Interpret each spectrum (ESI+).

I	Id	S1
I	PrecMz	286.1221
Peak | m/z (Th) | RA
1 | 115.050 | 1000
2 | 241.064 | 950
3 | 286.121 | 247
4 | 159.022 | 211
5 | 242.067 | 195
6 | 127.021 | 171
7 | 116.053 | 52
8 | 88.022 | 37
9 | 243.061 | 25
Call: Losses from the precursor: C2H7N to 241.064. Fragments: 241.064 C10H13N2O3S+, 159.022 C5H7N2O2S+, 127.021 C6H7OS+, 115.050 C4H7N2O2+. Tentative composition C12H20N3O3S+. Estimated probability 0.52. Retention 146 s.

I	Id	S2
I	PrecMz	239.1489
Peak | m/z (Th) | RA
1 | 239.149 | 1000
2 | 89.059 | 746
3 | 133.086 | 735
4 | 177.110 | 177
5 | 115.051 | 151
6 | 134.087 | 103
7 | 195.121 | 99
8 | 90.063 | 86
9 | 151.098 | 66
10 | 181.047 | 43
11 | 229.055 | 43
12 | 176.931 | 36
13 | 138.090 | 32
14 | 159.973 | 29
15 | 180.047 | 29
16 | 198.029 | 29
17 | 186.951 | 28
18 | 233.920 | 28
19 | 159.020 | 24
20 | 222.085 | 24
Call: [M+H]+ of C10H22O6, probably pentaethylene glycol, OCCOCCOCCOCCOCCO. Likely class: Organooxygen compounds. This scan alone may not settle the call. Estimated probability 0.86. Retention 147 s.
Structure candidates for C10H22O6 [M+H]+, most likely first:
- pentaethylene glycol, OCCOCCOCCOCCOCCO, p=0.86
- something else, p=0.14

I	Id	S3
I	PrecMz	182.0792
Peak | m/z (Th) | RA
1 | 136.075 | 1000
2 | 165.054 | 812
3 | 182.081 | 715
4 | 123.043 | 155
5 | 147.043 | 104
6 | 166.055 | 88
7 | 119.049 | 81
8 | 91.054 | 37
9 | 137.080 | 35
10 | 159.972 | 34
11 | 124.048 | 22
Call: Losses from the precursor: H2O + NH3 to 147.043. Fragments with one fitting formula: 136.075 C8H10NO+. Often a marker: 136.075 (tyrosine immonium); isomers are possible. No formula scored well. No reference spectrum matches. Retention 37 s.

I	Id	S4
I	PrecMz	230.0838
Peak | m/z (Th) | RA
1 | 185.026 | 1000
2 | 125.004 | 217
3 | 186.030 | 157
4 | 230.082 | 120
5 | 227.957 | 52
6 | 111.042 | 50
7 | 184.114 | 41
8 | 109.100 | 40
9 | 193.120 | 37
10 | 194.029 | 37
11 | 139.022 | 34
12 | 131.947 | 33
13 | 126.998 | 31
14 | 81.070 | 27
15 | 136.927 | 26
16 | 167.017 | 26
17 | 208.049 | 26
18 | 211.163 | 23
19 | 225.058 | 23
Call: Losses from the precursor: C2H7N to 185.026. Tentative composition C10H16NO3S+. This spectrum alone may not be enough to confirm it. Estimated probability 0.66. Retention 125 s.

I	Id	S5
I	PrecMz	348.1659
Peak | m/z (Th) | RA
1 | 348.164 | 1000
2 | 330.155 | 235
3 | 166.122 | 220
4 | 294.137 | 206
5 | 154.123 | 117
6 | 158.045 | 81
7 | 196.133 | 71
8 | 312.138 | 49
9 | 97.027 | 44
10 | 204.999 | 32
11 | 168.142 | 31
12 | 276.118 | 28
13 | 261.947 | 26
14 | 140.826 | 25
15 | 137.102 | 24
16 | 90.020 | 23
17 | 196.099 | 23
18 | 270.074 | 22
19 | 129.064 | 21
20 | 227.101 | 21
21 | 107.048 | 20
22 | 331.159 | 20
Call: Losses from the precursor: H2O to 330.155. C15H26NO8+; most likely C15H25NO8 as [M+H]+. No structure assigned. This scan alone may not settle the call. Estimated probability 0.89. Retention 153 s.
Structure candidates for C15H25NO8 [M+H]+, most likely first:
- O=C(O)CC1(CNC(=O)C2OC(O)C(O)C(O)C2O)CCCCC1 (in silico), p=0.13
- O=C(O)CC1(CNC2OC(C(=O)O)C(O)C(O)C2O)CCCCC1 (in silico), p=0.03
- something else, p=0.84

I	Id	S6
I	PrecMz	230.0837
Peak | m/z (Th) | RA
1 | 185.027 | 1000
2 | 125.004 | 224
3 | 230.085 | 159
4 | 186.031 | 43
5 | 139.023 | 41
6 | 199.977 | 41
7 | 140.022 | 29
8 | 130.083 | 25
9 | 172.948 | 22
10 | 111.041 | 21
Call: Tentative composition C10H16NO3S+. This spectrum alone may not be enough to confirm it. Estimated probability 0.76. Retention 126 s.

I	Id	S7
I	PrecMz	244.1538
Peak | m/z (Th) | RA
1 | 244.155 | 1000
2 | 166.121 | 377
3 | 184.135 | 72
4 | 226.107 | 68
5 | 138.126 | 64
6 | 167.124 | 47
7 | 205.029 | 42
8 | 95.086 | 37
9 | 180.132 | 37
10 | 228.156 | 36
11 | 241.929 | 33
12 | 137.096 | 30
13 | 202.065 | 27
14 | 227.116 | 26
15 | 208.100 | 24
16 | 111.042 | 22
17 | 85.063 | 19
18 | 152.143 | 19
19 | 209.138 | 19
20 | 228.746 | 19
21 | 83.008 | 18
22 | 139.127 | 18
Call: Tentative composition C12H22NO4+. This scan alone may not settle the call. Retention 155 s.

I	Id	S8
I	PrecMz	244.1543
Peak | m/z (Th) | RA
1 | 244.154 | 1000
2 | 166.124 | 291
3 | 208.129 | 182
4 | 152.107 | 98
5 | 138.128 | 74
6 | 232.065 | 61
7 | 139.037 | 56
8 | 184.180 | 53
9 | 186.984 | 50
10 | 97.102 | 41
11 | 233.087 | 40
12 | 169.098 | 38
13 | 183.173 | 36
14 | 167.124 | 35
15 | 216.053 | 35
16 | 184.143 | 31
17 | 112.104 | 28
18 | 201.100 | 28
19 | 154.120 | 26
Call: Tentative composition C12H22NO4+. This scan alone may not settle the call. Retention 154 s.

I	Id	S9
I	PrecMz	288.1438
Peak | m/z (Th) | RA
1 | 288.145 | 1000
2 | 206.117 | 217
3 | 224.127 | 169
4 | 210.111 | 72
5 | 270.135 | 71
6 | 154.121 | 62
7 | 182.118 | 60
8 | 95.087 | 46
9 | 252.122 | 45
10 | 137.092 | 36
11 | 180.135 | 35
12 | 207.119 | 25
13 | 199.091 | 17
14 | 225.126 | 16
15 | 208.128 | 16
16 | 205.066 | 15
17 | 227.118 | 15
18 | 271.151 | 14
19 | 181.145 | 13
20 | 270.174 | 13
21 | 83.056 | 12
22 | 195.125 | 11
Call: Losses from the precursor: 2 H2O to 252.122, CH2O2 + H2O to 224.127. Peaks explained: 252.122 C13H18NO4+, 224.127 C12H18NO3+, 210.111 C11H16NO3+, 206.117 C12H16NO2+, 182.118 C10H16NO2+, 154.121 C9H16NO+. Tentative composition C13H22NO6+. Estimated probability 0.78. Retention 155 s.

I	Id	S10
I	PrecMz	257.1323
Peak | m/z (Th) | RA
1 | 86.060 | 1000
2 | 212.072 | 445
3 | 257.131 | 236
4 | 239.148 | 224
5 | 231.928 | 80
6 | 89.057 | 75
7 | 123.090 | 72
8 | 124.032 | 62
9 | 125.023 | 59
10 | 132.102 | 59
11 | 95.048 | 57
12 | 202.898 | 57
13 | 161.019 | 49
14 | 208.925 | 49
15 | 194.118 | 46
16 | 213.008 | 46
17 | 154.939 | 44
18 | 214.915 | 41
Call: Fragments with one fitting formula: 132.102 C6H14NO2+, 86.060 C4H8NO+. No formula scored well. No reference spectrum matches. Retention 144 s.

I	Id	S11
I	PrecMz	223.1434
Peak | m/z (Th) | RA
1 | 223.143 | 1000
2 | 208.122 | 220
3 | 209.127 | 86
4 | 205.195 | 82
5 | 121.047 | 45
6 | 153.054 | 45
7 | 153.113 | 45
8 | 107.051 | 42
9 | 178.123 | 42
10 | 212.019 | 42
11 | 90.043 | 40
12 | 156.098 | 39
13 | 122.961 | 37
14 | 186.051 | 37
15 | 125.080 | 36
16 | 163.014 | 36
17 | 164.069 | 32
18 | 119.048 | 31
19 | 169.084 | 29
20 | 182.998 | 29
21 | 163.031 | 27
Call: Losses from the precursor: C3H9N to 164.069. Fragments with one fitting formula: 153.113 C7H13N4+. No formula scored well. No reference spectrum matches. Retention 152 s.

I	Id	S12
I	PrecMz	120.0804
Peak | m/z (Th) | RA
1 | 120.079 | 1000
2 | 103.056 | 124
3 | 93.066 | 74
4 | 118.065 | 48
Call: Ion formula C8H10N+; adduct and structure open. This scan alone may not settle the call. Retention 66 s.

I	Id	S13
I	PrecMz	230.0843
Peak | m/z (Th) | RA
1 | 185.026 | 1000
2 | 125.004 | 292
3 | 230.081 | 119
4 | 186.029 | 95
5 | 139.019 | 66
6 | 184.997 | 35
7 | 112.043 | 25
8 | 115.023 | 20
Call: Losses from the precursor: C2H7N to 185.026. Peaks explained: 185.026 C8H9O3S+, 125.004 C6H5OS+. Tentative composition C10H16NO3S+. Estimated probability 0.55. Retention 129 s.

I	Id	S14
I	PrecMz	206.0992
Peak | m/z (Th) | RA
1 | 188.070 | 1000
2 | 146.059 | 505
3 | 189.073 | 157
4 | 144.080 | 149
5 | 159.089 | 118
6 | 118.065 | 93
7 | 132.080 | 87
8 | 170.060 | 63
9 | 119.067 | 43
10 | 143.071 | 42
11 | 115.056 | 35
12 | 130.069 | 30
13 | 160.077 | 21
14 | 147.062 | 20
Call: Fragments with one fitting formula: 144.080 C10H10N+, 132.080 C9H10N+, 118.065 C8H8N+. No formula scored well. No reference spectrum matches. Retention 144 s.

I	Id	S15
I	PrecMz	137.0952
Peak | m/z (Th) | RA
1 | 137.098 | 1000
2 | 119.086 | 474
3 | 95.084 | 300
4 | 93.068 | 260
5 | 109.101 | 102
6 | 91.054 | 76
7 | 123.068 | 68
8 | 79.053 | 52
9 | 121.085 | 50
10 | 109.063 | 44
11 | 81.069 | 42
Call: Losses from the precursor: H2O to 119.086, CO to 109.101, C2H2O to 95.084, C2H6O to 91.054. Fragments with one fitting formula: 119.086 C9H11+, 109.101 C8H13+, 91.054 C7H7+, 81.069 C6H9+. Often a marker: 91.054 (benzyl or tropylium); isomers are possible. No formula scored well. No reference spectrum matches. Retention 151 s.

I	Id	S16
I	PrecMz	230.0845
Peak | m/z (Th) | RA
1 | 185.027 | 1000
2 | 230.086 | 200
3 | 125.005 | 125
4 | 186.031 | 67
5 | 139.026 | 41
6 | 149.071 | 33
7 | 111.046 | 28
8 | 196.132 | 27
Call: Losses from the precursor: C2H7N to 185.027. Tentative composition C10H16NO3S+. This spectrum alone may not be enough to confirm it. Retention 127 s.

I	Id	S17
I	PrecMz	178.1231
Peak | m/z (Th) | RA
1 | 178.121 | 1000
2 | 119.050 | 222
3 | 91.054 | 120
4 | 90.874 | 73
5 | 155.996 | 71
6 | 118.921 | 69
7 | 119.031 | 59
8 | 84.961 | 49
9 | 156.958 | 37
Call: Losses from the precursor: C3H9N to 119.050. Ion formula C11H16NO+; adduct and structure open. This scan alone may not settle the call. Retention 126 s.

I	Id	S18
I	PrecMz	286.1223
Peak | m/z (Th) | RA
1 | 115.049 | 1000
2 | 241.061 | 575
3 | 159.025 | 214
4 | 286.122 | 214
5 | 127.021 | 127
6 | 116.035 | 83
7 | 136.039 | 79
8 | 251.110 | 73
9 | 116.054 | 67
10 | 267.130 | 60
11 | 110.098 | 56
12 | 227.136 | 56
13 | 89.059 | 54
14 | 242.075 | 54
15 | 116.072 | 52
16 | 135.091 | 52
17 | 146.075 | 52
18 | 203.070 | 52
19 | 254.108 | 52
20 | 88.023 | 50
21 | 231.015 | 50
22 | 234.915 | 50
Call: Tentative composition C12H20N3O3S+. Estimated probability 0.52. Retention 144 s.

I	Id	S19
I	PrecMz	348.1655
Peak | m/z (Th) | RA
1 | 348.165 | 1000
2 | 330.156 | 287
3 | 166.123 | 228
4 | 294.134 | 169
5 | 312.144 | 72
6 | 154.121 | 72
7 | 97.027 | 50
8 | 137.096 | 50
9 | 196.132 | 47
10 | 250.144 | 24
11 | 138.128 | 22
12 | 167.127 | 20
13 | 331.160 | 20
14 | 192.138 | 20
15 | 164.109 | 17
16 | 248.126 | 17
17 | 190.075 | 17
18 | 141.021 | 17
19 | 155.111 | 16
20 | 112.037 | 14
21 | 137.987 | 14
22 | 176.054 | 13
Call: Losses from the precursor: 2 H2O to 312.144, 3 H2O to 294.134. Peaks explained: 312.144 C15H22NO6+, 294.134 C15H20NO5+, 166.123 C10H16NO+. C15H26NO8+; most likely C15H25NO8 as [M+H]+. No structure assigned. Estimated probability 0.92. Retention 153 s.
Structure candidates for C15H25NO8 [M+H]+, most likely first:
- O=C(O)CC1(CNC(=O)C2OC(O)C(O)C(O)C2O)CCCCC1 (in silico), p=0.14
- O=C(O)CC1(CNC2OC(C(=O)O)C(O)C(O)C2O)CCCCC1 (in silico), p=0.03
- something else, p=0.83

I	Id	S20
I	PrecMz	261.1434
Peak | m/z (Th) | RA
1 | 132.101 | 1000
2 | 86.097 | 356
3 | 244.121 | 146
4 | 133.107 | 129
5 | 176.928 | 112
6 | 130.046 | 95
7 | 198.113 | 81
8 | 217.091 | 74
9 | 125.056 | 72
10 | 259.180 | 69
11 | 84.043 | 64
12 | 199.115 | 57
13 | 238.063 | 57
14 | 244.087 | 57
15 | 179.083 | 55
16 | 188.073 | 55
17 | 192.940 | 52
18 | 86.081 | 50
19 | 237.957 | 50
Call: Losses from the precursor: C5H7NO3 to 132.101. [M+H]+ of C11H20N2O5; a weak lead is gamma-Glutamylleucine, CC(C)CC(NC(=O)CCC(N)C(=O)O)C(=O)O or something close to it. Likely class: Carboxylic acids and derivatives. This scan alone may not settle the call. Estimated probability 0.52. Retention 144 s.
Structure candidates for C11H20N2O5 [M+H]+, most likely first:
- gamma-Glutamylleucine, CC(C)CC(NC(=O)CCC(N)C(=O)O)C(=O)O, p=0.29
- gamma-Glu-Ile, CCC(C)C(NC(=O)CCC(N)C(=O)O)C(=O)O, p=0.14
- 2-[[(4S)-4-amino-4-carboxybutanoyl]amino]hexanoic acid, CCCCC(NC(=O)CCC(N)C(=O)O)C(=O)O, p=0.08
- something else, p=0.49

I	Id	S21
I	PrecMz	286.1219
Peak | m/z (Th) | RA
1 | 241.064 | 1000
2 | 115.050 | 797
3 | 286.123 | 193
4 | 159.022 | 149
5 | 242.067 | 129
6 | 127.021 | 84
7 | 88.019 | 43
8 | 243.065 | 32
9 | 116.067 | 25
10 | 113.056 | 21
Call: Losses from the precursor: C2H7N to 241.064. Tentative composition C12H20N3O3S+. Estimated probability 0.52. Retention 144 s.

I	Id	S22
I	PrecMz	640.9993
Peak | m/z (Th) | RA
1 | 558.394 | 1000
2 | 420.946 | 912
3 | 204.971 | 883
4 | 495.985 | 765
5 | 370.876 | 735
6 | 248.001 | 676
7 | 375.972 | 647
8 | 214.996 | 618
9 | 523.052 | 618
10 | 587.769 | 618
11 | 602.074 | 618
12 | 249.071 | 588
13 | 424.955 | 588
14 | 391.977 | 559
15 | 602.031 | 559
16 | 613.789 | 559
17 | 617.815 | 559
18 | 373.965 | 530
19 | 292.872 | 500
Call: Reads as inorganic or metal-containing ion. Estimated probability 0.65. Retention 128 s.

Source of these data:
Sample origin: Homo sapiens
Instrument: maXis
Study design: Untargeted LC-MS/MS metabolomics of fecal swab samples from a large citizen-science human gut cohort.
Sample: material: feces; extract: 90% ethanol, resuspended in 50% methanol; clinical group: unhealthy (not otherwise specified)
Data set: AmericanGut3K dataset
